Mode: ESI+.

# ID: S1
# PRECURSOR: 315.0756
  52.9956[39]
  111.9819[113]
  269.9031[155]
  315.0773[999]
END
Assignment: Best ion formula, uncertain: C10H16N2NaO8+. Another ion of the same compound would help confirm this. Elutes at 60 s.

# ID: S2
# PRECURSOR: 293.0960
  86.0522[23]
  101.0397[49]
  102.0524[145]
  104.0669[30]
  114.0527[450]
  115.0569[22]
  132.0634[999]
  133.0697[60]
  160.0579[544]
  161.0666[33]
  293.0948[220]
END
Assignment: Composition C10H17N2O8+; not identified further. A better scan would help confirm this. Elutes at 135 s.

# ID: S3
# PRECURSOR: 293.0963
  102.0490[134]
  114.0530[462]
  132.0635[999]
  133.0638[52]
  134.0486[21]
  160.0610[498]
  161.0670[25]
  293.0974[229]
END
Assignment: Best ion formula, uncertain: C10H17N2O8+. A better scan would help confirm this. Elutes at 127 s.

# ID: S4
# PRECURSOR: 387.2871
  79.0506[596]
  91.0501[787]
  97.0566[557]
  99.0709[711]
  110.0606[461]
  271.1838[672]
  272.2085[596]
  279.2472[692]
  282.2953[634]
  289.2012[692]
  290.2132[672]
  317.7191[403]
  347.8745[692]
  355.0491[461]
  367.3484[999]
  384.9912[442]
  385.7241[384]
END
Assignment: Best ion formula, uncertain: C25H39O3+. A better scan would help confirm this. Much of the strong signal is not assigned to this ion. Elutes at 37 s.

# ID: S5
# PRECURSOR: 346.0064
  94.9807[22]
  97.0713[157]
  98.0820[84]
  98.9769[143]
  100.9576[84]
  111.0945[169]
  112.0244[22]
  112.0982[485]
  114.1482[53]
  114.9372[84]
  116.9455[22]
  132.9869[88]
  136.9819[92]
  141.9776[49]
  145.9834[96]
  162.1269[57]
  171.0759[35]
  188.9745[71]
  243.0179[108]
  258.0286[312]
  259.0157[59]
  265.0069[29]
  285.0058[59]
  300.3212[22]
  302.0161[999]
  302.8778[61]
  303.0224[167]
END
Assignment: Losses from the precursor: CO2 to 302.0161. No confident formula. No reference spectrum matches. Elutes at 44 s.

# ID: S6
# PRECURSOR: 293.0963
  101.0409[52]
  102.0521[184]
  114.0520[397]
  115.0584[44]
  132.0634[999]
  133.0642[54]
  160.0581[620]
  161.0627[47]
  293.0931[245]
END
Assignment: Best ion formula, uncertain: C10H17N2O8+. A better scan would help confirm this. Elutes at 123 s.

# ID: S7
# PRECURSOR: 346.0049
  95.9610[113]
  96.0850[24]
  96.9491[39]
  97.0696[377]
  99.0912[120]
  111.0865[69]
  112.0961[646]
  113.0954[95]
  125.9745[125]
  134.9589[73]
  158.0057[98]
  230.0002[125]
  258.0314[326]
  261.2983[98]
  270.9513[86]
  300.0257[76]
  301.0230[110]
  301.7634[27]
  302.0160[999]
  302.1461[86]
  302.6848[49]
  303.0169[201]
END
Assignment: Losses from the precursor: CO2 to 302.0160. Fragments with one fitting formula: 99.0912 C5H11N2+. No confident formula. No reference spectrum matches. Elutes at 27 s.

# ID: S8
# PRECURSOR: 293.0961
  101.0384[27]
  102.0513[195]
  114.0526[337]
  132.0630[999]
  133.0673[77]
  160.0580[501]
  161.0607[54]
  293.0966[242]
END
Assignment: Best ion formula, uncertain: C10H17N2O8+. A better scan would help confirm this. Elutes at 137 s.

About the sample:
Sample origin: Homo sapiens
Mass spectrometer: micrOTOF-Q II
Study design: Cells infected with SARS-CoV-2 are studied by metabolomics and lipidomics using HPLC-MS to find biomarkers of the inflammatory condition.
Study: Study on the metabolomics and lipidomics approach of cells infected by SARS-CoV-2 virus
